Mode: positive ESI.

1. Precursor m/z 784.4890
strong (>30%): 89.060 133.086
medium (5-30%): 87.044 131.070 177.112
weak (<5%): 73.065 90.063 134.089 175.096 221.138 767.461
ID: [M+NH4]+ of C34H70O18, probably HO-PEG17-OH, OCCOCCOCCOCCOCCOCCOCCOCCOCCOCCOCCOCCOCCOCCOCCOCCOCCO. Likely class: Organooxygen compounds. Retention time: 3.6 min.
Chance of each structure for C34H70O18 [M+NH4]+: HO-PEG17-OH, OCCOCCOCCOCCOCCOCCOCCOCCOCCOCCOCCOCCOCCOCCOCCOCCOCCO 0.87; something else 0.13
Fragment ions: 87.044 C4H7O2+; 89.060 C4H9O2+; 131.070 C6H11O3+

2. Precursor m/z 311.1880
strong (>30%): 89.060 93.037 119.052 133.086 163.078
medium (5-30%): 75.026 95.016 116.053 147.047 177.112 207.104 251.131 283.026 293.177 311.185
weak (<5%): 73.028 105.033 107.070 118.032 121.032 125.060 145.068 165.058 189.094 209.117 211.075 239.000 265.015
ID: Tentative formulas, best first: C14H31O5S+ 0.15. Losses from the precursor: H2O to 293.177. By mass alone: 89.060 C4H9O2+. Commonly read as 89.060 (polyethylene glycol unit), though other structures fit. Retention time: 3.6 min.

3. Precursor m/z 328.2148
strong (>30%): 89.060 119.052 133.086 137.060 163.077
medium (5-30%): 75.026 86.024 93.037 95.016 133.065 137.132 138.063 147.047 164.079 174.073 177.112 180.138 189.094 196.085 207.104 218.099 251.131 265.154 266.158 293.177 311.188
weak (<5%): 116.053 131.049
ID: Losses from the precursor: NH3 to 311.188, H2O + NH3 to 293.177. By mass alone: 137.132 C10H17+, 89.060 C4H9O2+, 86.024 C3H4NO2+. Commonly read as 89.060 (polyethylene glycol unit), though other structures fit. Retention time: 3.6 min.

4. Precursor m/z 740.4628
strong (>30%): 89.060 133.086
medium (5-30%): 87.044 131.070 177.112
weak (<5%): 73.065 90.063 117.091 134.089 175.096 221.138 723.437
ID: [M+NH4]+ of C32H66O17, probably HO-PEG16-OH, OCCOCCOCCOCCOCCOCCOCCOCCOCCOCCOCCOCCOCCOCCOCCOCCO. Retention time: 3.5 min.
Chance of each structure for C32H66O17 [M+NH4]+: HO-PEG16-OH, OCCOCCOCCOCCOCCOCCOCCOCCOCCOCCOCCOCCOCCOCCOCCOCCO 0.84; something else 0.16
Fragment ions: 87.044 C4H7O2+; 89.060 C4H9O2+; 131.070 C6H11O3+; 175.096 C8H15O4+; 221.138 C10H21O5+

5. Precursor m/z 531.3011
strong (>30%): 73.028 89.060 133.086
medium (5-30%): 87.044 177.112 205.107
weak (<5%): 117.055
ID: Tentative composition C23H47O13+. Retention time: 3.4 min.
Chance of each structure for C23H46O13 [M+H]+: O=C(O)CCOCCOCCOCCOCCOCCOCCOCCOCCOCCOCCO 0.11; O=COCCOCCOCCOCCOCCOCCOCCOCCOCCOCCOCCO (in silico) 0.07; COC(=O)COCCOCCOCCOCCOCCOCCOCCOCCOCCOCCO 0.06; something else 0.76
Fragment ions: 73.028 C3H5O2+; 87.044 C4H7O2+; 89.060 C4H9O2+; 205.107 C9H17O5+

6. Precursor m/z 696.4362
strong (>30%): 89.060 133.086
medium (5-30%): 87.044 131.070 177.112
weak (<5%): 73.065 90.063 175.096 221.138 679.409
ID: [M+NH4]+ of C30H62O16, probably HO-PEG15-OH, OCCOCCOCCOCCOCCOCCOCCOCCOCCOCCOCCOCCOCCOCCOCCO. Likely class: Organooxygen compounds. Retention time: 3.4 min.
Chance of each structure for C30H62O16 [M+NH4]+: HO-PEG15-OH, OCCOCCOCCOCCOCCOCCOCCOCCOCCOCCOCCOCCOCCOCCOCCO 0.89; something else 0.11
Fragment ions: 87.044 C4H7O2+; 89.060 C4H9O2+; 131.070 C6H11O3+; 679.409 C30H63O16+

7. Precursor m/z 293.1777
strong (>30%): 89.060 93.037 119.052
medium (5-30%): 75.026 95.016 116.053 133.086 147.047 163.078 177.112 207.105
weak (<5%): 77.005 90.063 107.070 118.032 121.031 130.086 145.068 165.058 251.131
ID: Tentative formulas, best first: C14H29O4S+ 0.82. If right, neutral C14H28O4S, [M+H]+. Assuming C14H29O4S+: assigned ions: 207.105 C9H19O3S+, 163.078 C7H15O2S+, 147.047 C6H11O2S+, 119.052 C5H11OS+, 95.016 C2H7O2S+, 93.037 C3H9OS+, 75.026 C3H7S+. Retention time: 3.6 min.

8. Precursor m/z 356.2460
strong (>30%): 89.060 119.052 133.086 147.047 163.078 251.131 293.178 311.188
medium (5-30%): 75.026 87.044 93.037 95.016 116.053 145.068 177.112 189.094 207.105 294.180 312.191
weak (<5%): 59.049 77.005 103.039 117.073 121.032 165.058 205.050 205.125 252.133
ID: Losses from the precursor: C2H7N to 311.188. By mass alone: 89.060 C4H9O2+, 87.044 C4H7O2+. Commonly read as 89.060 (polyethylene glycol unit), though other structures fit. Retention time: 3.6 min.

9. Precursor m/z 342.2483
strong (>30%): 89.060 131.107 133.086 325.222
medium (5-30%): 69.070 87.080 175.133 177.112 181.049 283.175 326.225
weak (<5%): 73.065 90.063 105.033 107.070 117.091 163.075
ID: Tentatively CCCOCCOCCOCCOCCOCCOCCO (C15H32O7, [M+NH4]+). Likely class: Organooxygen compounds. Retention time: 3.5 min.
Chance of each structure for C15H32O7 [M+NH4]+: CCCOCCOCCOCCOCCOCCOCCO 0.63; something else 0.37
Fragment ions: 69.070 C5H9+; 73.065 C4H9O+; 87.080 C5H11O+; 89.060 C4H9O2+; 131.107 C7H15O2+; 163.075 C10H11O2+; 175.133 C9H19O3+; 283.175 C12H27O7+; 325.222 C15H33O7+

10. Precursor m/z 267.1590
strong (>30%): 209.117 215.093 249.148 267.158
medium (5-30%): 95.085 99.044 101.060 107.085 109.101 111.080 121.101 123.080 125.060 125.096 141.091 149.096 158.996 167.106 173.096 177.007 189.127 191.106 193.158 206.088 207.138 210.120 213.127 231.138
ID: Ion C15H23O4+, likely [M+H]+ of C15H22O4; structure open. Retention time: 3.5 min.
Fragment ions: 95.085 C7H11+; 99.044 C5H7O2+; 101.060 C5H9O2+; 107.085 C8H11+; 109.101 C8H13+; 111.080 C7H11O+; 121.101 C9H13+; 123.080 C8H11O+; 125.060 C7H9O2+; 125.096 C8H13O+; 141.091 C8H13O2+; 149.096 C10H13O+; 167.106 C10H15O2+; 173.096 C12H13O+; 189.127 C13H17O+; 191.106 C12H15O2+; 193.158 C13H21O+; 207.138 C13H19O2+; 209.117 C12H17O3+; 213.127 C15H17O+; 231.138 C15H19O2+; 249.148 C15H21O3+; 267.158 C15H23O4+ precursor

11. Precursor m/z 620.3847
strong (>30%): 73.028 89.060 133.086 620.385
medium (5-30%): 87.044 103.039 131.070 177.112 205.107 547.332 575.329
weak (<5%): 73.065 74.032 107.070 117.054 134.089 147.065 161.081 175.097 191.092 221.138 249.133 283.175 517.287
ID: Ion C27H58NO14+, likely [M+NH4]+ of C27H54O14; structure open. Retention time: 3.5 min.
Chance of each structure for C27H54O14 [M+NH4]+: CCOC(=O)CCOCCOCCOCCOCCOCCOCCOCCOCCOCCOCCOCCO 0.33; OCCOCCOCCOCCOCCOCCOCCOCCOCCOCCOCCOCCOCC1CO1 0.16; something else 0.51
Fragment ions: 73.028 C3H5O2+; 87.044 C4H7O2+; 89.060 C4H9O2+; 103.039 C4H7O3+; 117.054 C5H9O3+; 131.070 C6H11O3+; 205.107 C9H17O5+; 547.332 C24H51O13+; 575.329 C25H51O14+; 620.385 C27H58NO14+ precursor

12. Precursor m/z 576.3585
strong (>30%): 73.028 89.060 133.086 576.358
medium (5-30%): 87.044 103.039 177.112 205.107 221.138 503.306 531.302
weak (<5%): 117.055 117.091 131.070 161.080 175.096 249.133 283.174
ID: Tentative composition C25H54NO13+. Retention time: 3.4 min.
Chance of each structure for C25H50O13 [M+NH4]+: CCOC(=O)CCOCCOCCOCCOCCOCCOCCOCCOCCOCCOCCO 0.24; OCCOCCOCCOCCOCCOCCOCCOCCOCCOCCOCCOCC1CO1 0.17; something else 0.59
Fragment ions: 73.028 C3H5O2+; 87.044 C4H7O2+; 89.060 C4H9O2+; 103.039 C4H7O3+; 117.055 C5H9O3+; 131.070 C6H11O3+; 205.107 C9H17O5+; 221.138 C10H21O5+; 503.306 C22H47O12+; 531.302 C23H47O13+; 576.358 C25H54NO13+ precursor

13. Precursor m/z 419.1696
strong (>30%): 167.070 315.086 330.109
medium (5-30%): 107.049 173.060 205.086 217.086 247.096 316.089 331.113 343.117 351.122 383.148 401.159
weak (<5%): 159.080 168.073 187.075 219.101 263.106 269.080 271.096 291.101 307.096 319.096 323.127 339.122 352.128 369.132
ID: [M+H]+ of C22H26O8; probably syringaresinol, COc1cc(C2OCC3C(c4cc(OC)c(O)c(OC)c4)OCC23)cc(OC)c1O or a near isomer. Retention time: 3.4 min.
Chance of each structure for C22H26O8 [M+H]+: syringaresinol, COc1cc(C2OCC3C(c4cc(OC)c(O)c(OC)c4)OCC23)cc(OC)c1O 0.43; something else 0.57
Fragment ions: 107.049 C7H7O+; 167.070 C9H11O3+; 173.060 C11H9O2+; 187.075 C12H11O2+; 205.086 C12H13O3+; 217.086 C13H13O3+; 247.096 C14H15O4+; 291.101 C19H15O3+; 315.086 C17H15O6+; 323.127 C20H19O4+; 330.109 C18H18O6+•; 343.117 C19H19O6+; 351.122 C21H19O5+; 369.132 C21H21O6+; 383.148 C22H23O6+; 401.159 C22H25O7+

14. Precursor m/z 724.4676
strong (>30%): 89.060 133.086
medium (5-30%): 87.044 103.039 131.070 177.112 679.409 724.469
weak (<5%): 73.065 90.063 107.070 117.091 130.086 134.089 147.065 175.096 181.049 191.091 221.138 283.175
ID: Tentative composition C32H70NO16+. Retention time: 3.5 min.
Chance of each structure for C32H66O16 [M+NH4]+: OCCOCCOCCOCCOCCOCCOCCOCCCCOCCOCCOCCOCCOCCOCCOCCO (in silico) 0.11; CCOCCOCCOCCOCCOCCOCCOCCOCCOCCOCCOCCOCCOCCOCCOCCO 0.04; something else 0.85
Fragment ions: 87.044 C4H7O2+; 89.060 C4H9O2+; 103.039 C4H7O3+; 131.070 C6H11O3+; 175.096 C8H15O4+; 221.138 C10H21O5+; 679.409 C30H63O16+; 724.469 C32H70NO16+ precursor

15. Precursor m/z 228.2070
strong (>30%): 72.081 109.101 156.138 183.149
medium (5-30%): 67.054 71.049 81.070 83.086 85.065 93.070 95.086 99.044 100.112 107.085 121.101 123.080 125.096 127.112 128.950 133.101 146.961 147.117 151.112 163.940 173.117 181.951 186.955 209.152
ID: Tentative composition C12H26N3O+. This spectrum alone may not be enough to confirm it. Retention time: 3.5 min.
Fragment ions: 67.054 C5H7+; 71.049 C4H7O+; 72.081 C4H10N+; 81.070 C6H9+; 83.086 C6H11+; 85.065 C5H9O+; 93.070 C7H9+; 95.086 C7H11+; 100.112 C6H14N+; 107.085 C8H11+; 109.101 C8H13+; 121.101 C9H13+; 123.080 C8H11O+; 125.096 C8H13O+; 127.112 C8H15O+; 156.138 C9H18NO+; 183.149 C10H19N2O+

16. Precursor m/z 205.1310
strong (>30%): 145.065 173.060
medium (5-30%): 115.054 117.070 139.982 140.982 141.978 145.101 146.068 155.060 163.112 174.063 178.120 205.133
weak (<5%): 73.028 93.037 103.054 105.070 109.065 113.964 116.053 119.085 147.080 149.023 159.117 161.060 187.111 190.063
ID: Tentative composition C10H18N2NaO+. A better scan would help confirm this. Much of the strong signal is not assigned to this ion. Retention time: 3.5 min.

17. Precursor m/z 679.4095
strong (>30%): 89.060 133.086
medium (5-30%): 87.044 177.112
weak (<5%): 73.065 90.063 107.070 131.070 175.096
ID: [M+H]+ of C30H62O16, probably HO-PEG15-OH, OCCOCCOCCOCCOCCOCCOCCOCCOCCOCCOCCOCCOCCOCCOCCO. Likely class: Organooxygen compounds. Retention time: 3.5 min.
Chance of each structure for C30H62O16 [M+H]+: HO-PEG15-OH, OCCOCCOCCOCCOCCOCCOCCOCCOCCOCCOCCOCCOCCOCCOCCO 0.86; something else 0.14
Fragment ions: 87.044 C4H7O2+; 89.060 C4H9O2+; 131.070 C6H11O3+

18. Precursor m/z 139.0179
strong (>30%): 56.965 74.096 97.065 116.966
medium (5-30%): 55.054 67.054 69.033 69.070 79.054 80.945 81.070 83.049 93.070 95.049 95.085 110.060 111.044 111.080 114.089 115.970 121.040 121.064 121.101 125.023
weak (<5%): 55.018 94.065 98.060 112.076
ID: By mass alone: 55.054 C4H7+. Retention time: 3.5 min.

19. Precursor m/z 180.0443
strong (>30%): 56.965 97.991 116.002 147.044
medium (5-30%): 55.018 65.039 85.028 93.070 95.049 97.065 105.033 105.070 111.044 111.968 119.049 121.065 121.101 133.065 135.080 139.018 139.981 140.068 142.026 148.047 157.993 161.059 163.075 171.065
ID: By mass alone: 105.070 C8H9+, 85.028 C4H5O2+, 55.018 C3H3O+. Retention time: 3.6 min.

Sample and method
Source given for the study: built environment
Acquired on: Q Exactive
Setting: research building
Method: C18 positive ESI Q Exactive Plus
Material: metal surface swab
Surface location: WomensRestroom_DoorHandle
Extract: 50% ethanol
Dataset: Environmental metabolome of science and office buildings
Keywords: built environment
Accession: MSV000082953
